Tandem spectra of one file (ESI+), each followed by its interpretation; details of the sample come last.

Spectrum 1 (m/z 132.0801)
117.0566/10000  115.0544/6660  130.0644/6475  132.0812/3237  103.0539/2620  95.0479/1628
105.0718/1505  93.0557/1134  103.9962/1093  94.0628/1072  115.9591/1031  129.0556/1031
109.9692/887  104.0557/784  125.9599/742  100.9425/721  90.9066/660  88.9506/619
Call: Ion formula C9H10N+; adduct and structure open. A better scan would help confirm this. It comes off at 2.0 min.

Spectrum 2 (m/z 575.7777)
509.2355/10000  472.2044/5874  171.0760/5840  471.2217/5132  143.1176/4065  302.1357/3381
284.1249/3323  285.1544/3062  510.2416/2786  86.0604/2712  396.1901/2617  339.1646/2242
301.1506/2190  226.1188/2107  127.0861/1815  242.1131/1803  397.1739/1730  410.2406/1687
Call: Small ions: 171.0760 C7H11N2O3+, 86.0604 C4H8NO+. It comes off at 2.3 min.

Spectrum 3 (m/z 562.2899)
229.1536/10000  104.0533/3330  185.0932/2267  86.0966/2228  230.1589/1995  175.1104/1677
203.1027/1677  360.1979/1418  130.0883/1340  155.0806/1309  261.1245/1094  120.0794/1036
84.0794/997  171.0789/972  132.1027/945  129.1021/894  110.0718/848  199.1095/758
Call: Likely formula C24H43N5O8S ([M+H]+, ion C24H44N5O8S+). A better scan would help confirm this. It comes off at 2.6 min.

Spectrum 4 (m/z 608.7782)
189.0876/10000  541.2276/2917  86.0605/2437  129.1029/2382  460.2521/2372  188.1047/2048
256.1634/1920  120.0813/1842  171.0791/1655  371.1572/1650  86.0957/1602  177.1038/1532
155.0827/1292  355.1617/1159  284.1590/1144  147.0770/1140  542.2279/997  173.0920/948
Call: Small ions: 129.1029 C6H13N2O+, 120.0813 C8H10N+, 86.0957 C5H12N+, 86.0605 C4H8NO+. Often a marker: 120.0813 (phenylalanine immonium), 86.0957 (leucine or isoleucine immonium); isomers are possible. It comes off at 2.5 min.

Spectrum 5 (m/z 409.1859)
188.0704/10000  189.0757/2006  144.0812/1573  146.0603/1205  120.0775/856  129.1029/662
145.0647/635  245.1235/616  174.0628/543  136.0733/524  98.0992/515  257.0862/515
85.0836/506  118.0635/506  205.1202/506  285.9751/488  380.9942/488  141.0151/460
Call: Likely formula C22H24N4O4 ([M+H]+, ion C22H25N4O4+). A better scan would help confirm this. It comes off at 2.0 min.

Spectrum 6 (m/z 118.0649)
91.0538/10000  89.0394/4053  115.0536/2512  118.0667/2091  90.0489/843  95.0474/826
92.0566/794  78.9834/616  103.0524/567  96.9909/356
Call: Ion formula C8H8N+; adduct and structure open. A better scan would help confirm this. It comes off at 2.0 min.

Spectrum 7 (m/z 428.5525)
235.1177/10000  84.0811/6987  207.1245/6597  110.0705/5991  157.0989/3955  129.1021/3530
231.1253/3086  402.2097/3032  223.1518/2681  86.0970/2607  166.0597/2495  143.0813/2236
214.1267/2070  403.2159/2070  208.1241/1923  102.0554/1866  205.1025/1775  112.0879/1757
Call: Small ions: 143.0813 C6H11N2O2+, 110.0705 C5H8N3+, 102.0554 C4H8NO2+, 86.0970 C5H12N+, 84.0811 C5H10N+. Often a marker: 110.0705 (histidine immonium), 86.0970 (leucine or isoleucine immonium), 84.0811 (lysine or pipecolate immonium); isomers are possible. It comes off at 2.2 min.

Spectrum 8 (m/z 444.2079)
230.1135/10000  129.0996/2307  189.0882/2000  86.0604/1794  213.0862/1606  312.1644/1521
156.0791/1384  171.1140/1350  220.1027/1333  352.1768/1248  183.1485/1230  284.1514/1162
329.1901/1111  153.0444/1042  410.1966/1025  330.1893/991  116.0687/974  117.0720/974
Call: Losses from the precursor: C5H8O4 to 312.1644. Small ions: 86.0604 C4H8NO+. It comes off at 2.1 min.

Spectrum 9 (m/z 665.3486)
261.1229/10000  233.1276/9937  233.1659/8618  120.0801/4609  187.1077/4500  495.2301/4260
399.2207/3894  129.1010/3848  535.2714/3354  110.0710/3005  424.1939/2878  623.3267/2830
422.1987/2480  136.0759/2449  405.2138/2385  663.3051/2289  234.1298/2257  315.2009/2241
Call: Small ions: 136.0759 C8H10NO+, 120.0801 C8H10N+, 110.0710 C5H8N3+. Often a marker: 136.0759 (tyrosine immonium), 120.0801 (phenylalanine immonium), 110.0710 (histidine immonium); isomers are possible. It comes off at 2.6 min.

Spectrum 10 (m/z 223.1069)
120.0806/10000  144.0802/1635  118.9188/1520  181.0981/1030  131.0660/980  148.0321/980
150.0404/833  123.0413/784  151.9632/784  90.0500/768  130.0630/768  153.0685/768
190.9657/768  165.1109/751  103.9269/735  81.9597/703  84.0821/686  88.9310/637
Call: Likely formula C11H14N2O3 ([M+H]+, ion C11H15N2O3+). A better scan would help confirm this. It comes off at 1.9 min.
Ranked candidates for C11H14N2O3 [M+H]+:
  21% Glycyl-phenylalanine, NCC(=O)NC(Cc1ccccc1)C(=O)O
  3% 2-(methylcarbamoylamino)-3-phenylpropanoic acid, CNC(=O)NC(Cc1ccccc1)C(=O)O
  76% not listed

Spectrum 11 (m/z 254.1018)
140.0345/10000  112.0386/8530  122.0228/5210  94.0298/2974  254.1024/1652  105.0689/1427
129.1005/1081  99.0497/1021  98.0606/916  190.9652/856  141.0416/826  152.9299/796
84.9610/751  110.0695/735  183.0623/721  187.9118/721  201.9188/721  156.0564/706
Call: Best ion formula, uncertain: C12H16NO5+. It comes off at 1.9 min.

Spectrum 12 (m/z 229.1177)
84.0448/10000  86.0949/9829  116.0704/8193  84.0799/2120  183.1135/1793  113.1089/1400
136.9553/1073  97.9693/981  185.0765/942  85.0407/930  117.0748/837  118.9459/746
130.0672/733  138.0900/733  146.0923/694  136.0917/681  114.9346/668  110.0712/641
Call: Ion formula C10H17N2O4+; adduct and structure open. A better scan would help confirm this. It comes off at 2.2 min.

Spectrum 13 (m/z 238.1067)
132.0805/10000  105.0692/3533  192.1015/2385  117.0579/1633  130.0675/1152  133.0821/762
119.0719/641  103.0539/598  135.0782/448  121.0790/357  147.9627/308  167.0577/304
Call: Tentatively 2-[(2-methoxyacetyl)amino]-3-phenylpropanoic acid, COCC(=O)NC(Cc1ccccc1)C(=O)O or a related isomer (C12H15NO4, [M+H]+). It comes off at 2.1 min.
Ranked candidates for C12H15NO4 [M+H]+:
  34% 2-[(2-methoxyacetyl)amino]-3-phenylpropanoic acid, COCC(=O)NC(Cc1ccccc1)C(=O)O
  5% N-lactoyl-phenylalanine, CC(O)C(=O)NC(Cc1ccccc1)C(=O)O
  61% not listed

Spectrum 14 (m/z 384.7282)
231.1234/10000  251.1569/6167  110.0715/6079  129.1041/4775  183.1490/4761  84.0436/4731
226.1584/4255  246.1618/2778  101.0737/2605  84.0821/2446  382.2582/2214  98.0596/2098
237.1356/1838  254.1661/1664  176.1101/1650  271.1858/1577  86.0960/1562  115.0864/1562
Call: Small ions: 115.0864 C5H11N2O+, 86.0960 C5H12N+, 84.0436 C4H6NO+. Often a marker: 86.0960 (leucine or isoleucine immonium), 84.0436 (glutamate or glutamine fragment); isomers are possible. It comes off at 2.2 min.

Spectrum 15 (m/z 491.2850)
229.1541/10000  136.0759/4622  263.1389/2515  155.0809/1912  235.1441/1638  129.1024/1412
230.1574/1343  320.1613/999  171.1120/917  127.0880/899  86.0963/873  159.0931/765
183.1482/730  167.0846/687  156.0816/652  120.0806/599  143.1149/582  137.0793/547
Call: Best ion formula, uncertain: C25H39N4O6+. It comes off at 2.6 min.
Ranked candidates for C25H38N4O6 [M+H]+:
  34% tyrosyl-l-valyl-l-prolyl-l-leucine, CC(C)CC(NC(=O)C1CCCN1C(=O)C(NC(=O)C(N)Cc1ccc(O)cc1)C(C)C)C(=O)O
  66% not listed

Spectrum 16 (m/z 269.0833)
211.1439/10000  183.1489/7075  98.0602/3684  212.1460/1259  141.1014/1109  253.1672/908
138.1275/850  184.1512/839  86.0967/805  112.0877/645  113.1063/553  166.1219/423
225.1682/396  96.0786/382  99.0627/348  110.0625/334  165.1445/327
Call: No annotation. It comes off at 1.8 min.

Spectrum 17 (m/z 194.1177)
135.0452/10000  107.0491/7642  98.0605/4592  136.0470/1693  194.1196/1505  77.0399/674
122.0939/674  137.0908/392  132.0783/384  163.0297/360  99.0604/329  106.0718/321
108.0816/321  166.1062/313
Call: Ion formula C11H16NO2+; adduct and structure open. A better scan would help confirm this. It comes off at 2.2 min.
Ranked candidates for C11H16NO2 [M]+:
  30% (4-carboxyphenyl)methyl-trimethylazanium, C[N+](C)(C)Cc1ccc(C(=O)O)cc1
  70% not listed

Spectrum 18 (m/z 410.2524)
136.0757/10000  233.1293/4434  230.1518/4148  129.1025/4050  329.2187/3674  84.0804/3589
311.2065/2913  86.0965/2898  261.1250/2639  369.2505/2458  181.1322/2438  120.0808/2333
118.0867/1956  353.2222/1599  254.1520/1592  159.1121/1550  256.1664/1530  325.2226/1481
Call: Small ions: 129.1025 C6H13N2O+, 120.0808 C8H10N+, 118.0867 C5H12NO2+, 86.0965 C5H12N+, 84.0804 C5H10N+. Often a marker: 120.0808 (phenylalanine immonium), 86.0965 (leucine or isoleucine immonium), 84.0804 (lysine or pipecolate immonium); isomers are possible. It comes off at 2.5 min.

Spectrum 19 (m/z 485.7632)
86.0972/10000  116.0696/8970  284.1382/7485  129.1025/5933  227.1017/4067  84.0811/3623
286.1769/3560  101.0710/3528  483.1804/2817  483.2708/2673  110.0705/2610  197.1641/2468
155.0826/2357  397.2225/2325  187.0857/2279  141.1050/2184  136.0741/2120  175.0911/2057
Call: Small ions: 129.1025 C6H13N2O+, 116.0696 C5H10NO2+, 101.0710 C4H9N2O+, 86.0972 C5H12N+, 84.0811 C5H10N+. Often a marker: 86.0972 (leucine or isoleucine immonium), 84.0811 (lysine or pipecolate immonium); isomers are possible. It comes off at 2.6 min.

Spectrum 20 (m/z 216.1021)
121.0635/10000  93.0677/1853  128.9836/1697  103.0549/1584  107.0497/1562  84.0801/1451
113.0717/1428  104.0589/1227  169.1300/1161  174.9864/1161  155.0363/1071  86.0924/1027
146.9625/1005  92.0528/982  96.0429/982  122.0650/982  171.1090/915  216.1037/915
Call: Best ion formula, uncertain: C13H14NO2+. It comes off at 1.9 min.

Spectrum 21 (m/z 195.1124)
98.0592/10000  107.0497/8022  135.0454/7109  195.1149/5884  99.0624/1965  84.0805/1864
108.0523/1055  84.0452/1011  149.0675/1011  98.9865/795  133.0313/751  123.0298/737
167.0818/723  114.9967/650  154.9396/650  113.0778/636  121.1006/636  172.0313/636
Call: Possibly a dimer of the ion at 98.0592. Small ions: 121.1006 C9H13+, 107.0497 C7H7O+, 84.0805 C5H10N+, 84.0452 C4H6NO+. Often a marker: 84.0805 (lysine or pipecolate immonium); isomers are possible. It comes off at 2.2 min.

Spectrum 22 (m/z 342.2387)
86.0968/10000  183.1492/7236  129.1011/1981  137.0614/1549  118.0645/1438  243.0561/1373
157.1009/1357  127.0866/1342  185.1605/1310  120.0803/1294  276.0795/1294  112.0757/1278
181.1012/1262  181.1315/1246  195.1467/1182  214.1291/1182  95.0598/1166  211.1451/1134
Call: Best ion formula, uncertain: C17H32N3O4+. It comes off at 2.6 min.
Ranked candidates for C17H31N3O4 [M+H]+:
  4% Pro-Ile-Ile, CCC(C)C(NC(=O)C(NC(=O)C1CCCN1)C(C)CC)C(=O)O
  4% Pro-Leu-Ile, CCC(C)C(NC(=O)C(CC(C)C)NC(=O)C1CCCN1)C(=O)O
  3% CC(C)CC(N)C(=O)N1CCC(C(=O)NC(C(=O)O)C(C)C)CC1
  89% not listed

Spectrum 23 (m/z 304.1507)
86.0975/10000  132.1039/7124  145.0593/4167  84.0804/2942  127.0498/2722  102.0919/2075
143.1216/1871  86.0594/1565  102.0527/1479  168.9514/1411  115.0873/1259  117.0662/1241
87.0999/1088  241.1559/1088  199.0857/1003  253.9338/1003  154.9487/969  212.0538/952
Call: Ion formula C12H22N3O6+; adduct and structure open. A better scan would help confirm this. It comes off at 1.8 min.

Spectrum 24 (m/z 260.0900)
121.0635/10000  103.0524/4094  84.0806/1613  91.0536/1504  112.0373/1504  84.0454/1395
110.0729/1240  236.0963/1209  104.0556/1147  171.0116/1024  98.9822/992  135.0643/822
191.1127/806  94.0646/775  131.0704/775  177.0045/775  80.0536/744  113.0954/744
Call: Best ion formula, uncertain: C14H14NO4+. A better scan would help confirm this. It comes off at 1.9 min.

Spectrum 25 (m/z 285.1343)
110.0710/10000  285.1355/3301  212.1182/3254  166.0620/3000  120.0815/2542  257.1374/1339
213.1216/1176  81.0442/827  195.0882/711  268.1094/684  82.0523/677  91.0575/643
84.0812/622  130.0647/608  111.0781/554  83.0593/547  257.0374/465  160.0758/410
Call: Tentatively CYCLO(-HIS-PHE), O=C1NC(Cc2cnc[nH]2)C(=O)NC1Cc1ccccc1 or a related isomer (C15H16N4O2, [M+H]+). It comes off at 2.0 min.
Ranked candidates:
  68% CYCLO(-HIS-PHE), O=C1NC(Cc2cnc[nH]2)C(=O)NC1Cc1ccccc1 as [M+H]+
  9% Phe-his, NC(Cc1ccccc1)C(=O)NC(Cc1cnc[nH]1)C(=O)O as [M+H-H2O]+
  23% not listed

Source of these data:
Species: Cutibacterium acnes
MS platform: maXis
Study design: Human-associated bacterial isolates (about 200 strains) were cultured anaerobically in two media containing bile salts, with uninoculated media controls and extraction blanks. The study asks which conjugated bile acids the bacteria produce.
Sample: extract: methanol; strain: Propionibacterium acnes HL059PA1; time: 72 h anaerobic incubation; medium: fecal culture medium with bile salts; material: bacterial culture; method: polar C18 reverse phase, positive ESI, maXis Q-ToF
Project: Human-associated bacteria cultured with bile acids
